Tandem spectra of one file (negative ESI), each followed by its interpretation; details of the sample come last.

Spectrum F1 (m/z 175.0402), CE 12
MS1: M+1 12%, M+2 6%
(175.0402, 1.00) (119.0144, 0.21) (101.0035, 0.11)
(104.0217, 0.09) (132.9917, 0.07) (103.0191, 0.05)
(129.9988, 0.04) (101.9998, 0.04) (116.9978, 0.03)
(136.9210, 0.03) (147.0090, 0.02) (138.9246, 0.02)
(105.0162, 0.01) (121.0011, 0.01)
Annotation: Likely calcium adduct ion: CaC4H11N2O3-. This scan alone may not settle the call. Estimated probability 0.79. RT 1027 s.

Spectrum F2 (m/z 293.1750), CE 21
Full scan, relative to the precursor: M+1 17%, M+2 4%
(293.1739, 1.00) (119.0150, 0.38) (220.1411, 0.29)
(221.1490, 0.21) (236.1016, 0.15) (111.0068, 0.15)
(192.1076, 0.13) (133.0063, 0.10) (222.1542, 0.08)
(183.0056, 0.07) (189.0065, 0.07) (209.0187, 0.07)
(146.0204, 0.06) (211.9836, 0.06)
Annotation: Ion formula C17H25O4-; adduct and structure open. This scan alone may not settle the call. RT 1027 s.

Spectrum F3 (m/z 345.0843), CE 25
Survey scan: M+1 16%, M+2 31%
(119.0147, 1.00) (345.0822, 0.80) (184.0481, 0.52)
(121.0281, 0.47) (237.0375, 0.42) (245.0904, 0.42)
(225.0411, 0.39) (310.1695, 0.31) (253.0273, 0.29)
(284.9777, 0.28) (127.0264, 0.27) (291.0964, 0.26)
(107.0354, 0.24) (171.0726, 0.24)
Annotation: Candidate ion formulas, none certain: C12H17N4O6S- (score 0.09, explains 68%). RT 1046 s.

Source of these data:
Species: Homo sapiens
Acquired on: Agilent 6550 QTOF
Preparation in this study: Chloroform-methanol (2:1) extraction split into aqueous and organic fractions, reconstituted in methanol-water with reserpine internal standard; HILIC and RPLC on Agilent 6550 Q-TOF, positive and negative ionization.
Study design: Case-control metabolomics of follicular fluid from women undergoing IVF, comparing women with unexplained infertility to controls whose male partners had abnormal semen parameters. Samples were analysed by HILIC and reversed-phase LC-MS/MS in positive and negative modes.
Material: follicular fluid
Method: HILIC negative mode
Clinical group: unexplained infertility
This injection: sample source: Follicular fluid
Dataset: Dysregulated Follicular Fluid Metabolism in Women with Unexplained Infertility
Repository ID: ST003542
